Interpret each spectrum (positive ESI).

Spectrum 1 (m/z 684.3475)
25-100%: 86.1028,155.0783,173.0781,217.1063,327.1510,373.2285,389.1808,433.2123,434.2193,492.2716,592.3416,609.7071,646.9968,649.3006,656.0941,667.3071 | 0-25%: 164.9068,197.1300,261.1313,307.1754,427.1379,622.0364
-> Composition C30H54NO16+; not identified further. A better scan would help confirm this. Elutes at 4.2 min.

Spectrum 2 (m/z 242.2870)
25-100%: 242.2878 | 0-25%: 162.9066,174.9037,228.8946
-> Tentative composition C16H36N+. Elutes at 5.6 min.

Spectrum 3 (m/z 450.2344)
25-100%: 173.0839,433.2108 [C20H33O10+ (loss of NH3)],450.2357 [C20H36NO10+ precursor] | 0-25%: 133.0618,155.0675,212.9585,327.0194,332.7265,339.7852,368.6870,389.1739,390.1842,429.0237,432.3131,434.2020 [C19H32NO10+ (loss of CH4)],434.2301,448.1623
-> Composition C20H36NO10+; not identified further. A better scan would help confirm this. Elutes at 4.0 min.

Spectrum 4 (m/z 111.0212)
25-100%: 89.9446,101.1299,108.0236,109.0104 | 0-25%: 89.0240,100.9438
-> Likely formula C2H7O3P ([M+H]+, ion C2H8O3P+). Some main peaks are unassigned, so the spectrum may be mixed. Elutes at 5.4 min.

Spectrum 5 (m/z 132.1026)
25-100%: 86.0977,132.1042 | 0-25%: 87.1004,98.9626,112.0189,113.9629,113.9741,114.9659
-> Candidate ion formulas, none certain: C6H14NO2+ (score 0.18, explains 30%). Neutral losses: CH2O2 to 86.0977. Elutes at 4.1 min.

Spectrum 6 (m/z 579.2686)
25-100%: 155.0687,173.0797 [C8H13O4+],217.1084 [C10H17O5+],261.1354 [C12H21O6+],265.1140,345.1451,389.1710 [C14H29O12+ (loss of C12H14O2)],433.2121 [C20H33O10+ (loss of C6H10O4)],434.2129,561.2561 [C26H41O13+ (loss of H2O)],562.2580 | 0-25%: 111.0427,199.0889,218.1081,235.1184 [C10H19O6+],327.1460 [C16H23O7+],339.1818 [C18H27O6+],355.7019,435.2027 [C23H31O8+ (loss of C3H12O6)],543.2406 [C26H39O12+ (loss of 2 H2O)],558.2976,561.2999
-> Tentative composition C26H43O14+. A better scan would help confirm this. Elutes at 4.1 min.
Possible structures for C26H42O14 [M+H]+ (probability): 11% O=C(O)CCCCC(=O)OCCOCCOC(=O)CCCCC(=O)OCCOCCOC(=O)CCCCC(=O)O (in silico) | 89% none of these

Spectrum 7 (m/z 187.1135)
25-100%: 105.0340 [C7H5O+ (loss of C6H10)],187.1143 [C13H15O+ precursor] | 0-25%: 109.0667 [C7H9O+ (loss of C6H6)],115.0640,116.9439,117.0751,117.9432,135.9688,142.9957,144.9921,145.1236,145.9301,145.9563,150.9518,154.0627,163.9728,165.0687,181.9805
-> Composition C13H15O+; not identified further. A better scan would help confirm this. Elutes at 4.5 min.

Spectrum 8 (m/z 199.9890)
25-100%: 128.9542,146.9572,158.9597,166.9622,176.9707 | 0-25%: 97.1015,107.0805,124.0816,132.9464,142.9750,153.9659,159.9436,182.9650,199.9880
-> Reads as inorganic or metal-containing ion. A better scan would help confirm this. Elutes at 4.9 min.

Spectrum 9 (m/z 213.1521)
25-100%: 195.1381 [C12H19O2+ (loss of H2O)] | 0-25%: 123.1146,125.0917,139.0803,151.1508,153.0986,160.1269,167.1449 [C11H19O+ (loss of CH2O2)],177.1278 [C12H17O+ (loss of 2 H2O)],195.7663,196.1380,213.1521
-> Tentative composition C12H21O3+. A better scan would help confirm this. Elutes at 4.7 min.
Possible structures for C12H20O3 [M+H]+ (probability): 11% 4-(1-hydroxyoctyl)-2H-furan-5-one, CCCCCCCC(O)C1=CCOC1=O | 5% 3-acetyl-4-hexyloxolan-2-one, CCCCCCC1COC(=O)C1C(C)=O | 3% 5-hexyl-4-hydroxy-3,5-dimethylfuran-2-one, CCCCCCC1(C)OC(=O)C(C)=C1O | 81% none of these

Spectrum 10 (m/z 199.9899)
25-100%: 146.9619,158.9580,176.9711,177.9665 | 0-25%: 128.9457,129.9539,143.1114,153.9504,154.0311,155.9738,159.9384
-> Reads as inorganic or metal-containing ion. A better scan would help confirm this. Elutes at 4.1 min.

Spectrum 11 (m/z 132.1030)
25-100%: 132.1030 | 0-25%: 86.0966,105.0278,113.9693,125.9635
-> Likely formula C6H13NO2 ([M+H]+, ion C6H14NO2+). Elutes at 4.0 min.

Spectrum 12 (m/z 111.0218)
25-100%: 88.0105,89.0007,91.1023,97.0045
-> Tentative composition C2H8O3P+. Some main peaks are unassigned, so the spectrum may be mixed. Elutes at 5.3 min.

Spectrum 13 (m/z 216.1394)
25-100%: 187.1111 [C13H15O+ (loss of CH3N)],216.1387 [C14H18NO+ precursor] | 0-25%: 91.0614,107.0498 [C7H7O+ (loss of C7H11N)],109.0695,141.0719 [C11H9+ (loss of C3H9NO)],159.1225,160.1120 [C11H14N+ (loss of C3H4O)],167.0871 [C13H11+ (loss of CH7NO)],170.0132,170.1178,184.0535,186.1267 [C13H16N+ (loss of CH2O)],188.0897,188.1123,197.8272,199.9616
-> Likely formula C14H17NO ([M+H]+, ion C14H18NO+). A better scan would help confirm this. Elutes at 5.1 min.

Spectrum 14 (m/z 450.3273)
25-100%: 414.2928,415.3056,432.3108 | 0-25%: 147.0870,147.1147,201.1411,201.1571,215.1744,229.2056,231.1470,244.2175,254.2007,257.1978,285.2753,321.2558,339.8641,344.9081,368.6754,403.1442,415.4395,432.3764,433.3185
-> Composition C26H44NO5+; not identified further. A better scan would help confirm this. Some main peaks are unassigned, so the spectrum may be mixed. Elutes at 4.8 min.

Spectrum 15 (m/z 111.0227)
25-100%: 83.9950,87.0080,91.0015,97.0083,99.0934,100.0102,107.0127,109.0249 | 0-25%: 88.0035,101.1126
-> Unknown. Elutes at 4.9 min.

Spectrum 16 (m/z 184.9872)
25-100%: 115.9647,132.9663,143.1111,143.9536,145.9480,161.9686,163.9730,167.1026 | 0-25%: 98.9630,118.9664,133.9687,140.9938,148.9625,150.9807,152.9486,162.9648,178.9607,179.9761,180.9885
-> Reads as inorganic or metal-containing ion. A better scan would help confirm this. Elutes at 4.9 min.

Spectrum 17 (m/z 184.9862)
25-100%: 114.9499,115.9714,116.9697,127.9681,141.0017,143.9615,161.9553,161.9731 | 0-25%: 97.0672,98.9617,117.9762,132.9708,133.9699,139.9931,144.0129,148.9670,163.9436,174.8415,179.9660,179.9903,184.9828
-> Reads as inorganic or metal-containing ion. A better scan would help confirm this. Elutes at 5.4 min.

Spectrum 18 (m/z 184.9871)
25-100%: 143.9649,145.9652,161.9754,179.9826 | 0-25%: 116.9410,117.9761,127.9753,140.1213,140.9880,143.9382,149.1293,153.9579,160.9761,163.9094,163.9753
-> Reads as inorganic or metal-containing ion. A better scan would help confirm this. Elutes at 4.4 min.

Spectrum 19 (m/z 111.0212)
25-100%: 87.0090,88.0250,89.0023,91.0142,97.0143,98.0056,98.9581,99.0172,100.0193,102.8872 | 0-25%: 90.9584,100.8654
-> Tentative composition C2H8O3P+. A better scan would help confirm this. Some main peaks are unassigned, so the spectrum may be mixed. Elutes at 5.2 min.

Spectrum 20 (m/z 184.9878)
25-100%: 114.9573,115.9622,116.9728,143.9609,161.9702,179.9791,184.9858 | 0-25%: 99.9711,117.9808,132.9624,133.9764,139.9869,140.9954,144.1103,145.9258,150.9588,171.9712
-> Reads as inorganic or metal-containing ion. Elutes at 4.8 min.

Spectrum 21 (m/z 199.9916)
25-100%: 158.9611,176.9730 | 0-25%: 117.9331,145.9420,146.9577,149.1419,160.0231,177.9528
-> Reads as inorganic or metal-containing ion. Elutes at 4.0 min.

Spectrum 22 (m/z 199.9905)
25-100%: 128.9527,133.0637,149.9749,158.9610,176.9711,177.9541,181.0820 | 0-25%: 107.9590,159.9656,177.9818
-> Reads as inorganic or metal-containing ion. Elutes at 4.5 min.

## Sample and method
Species: Homo sapiens
Acquired on: maXis
Preparation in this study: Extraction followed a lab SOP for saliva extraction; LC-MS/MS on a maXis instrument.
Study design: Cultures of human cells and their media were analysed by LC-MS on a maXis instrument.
Method: maXis
Material: cell culture
Title: Human cell cultures
Accession: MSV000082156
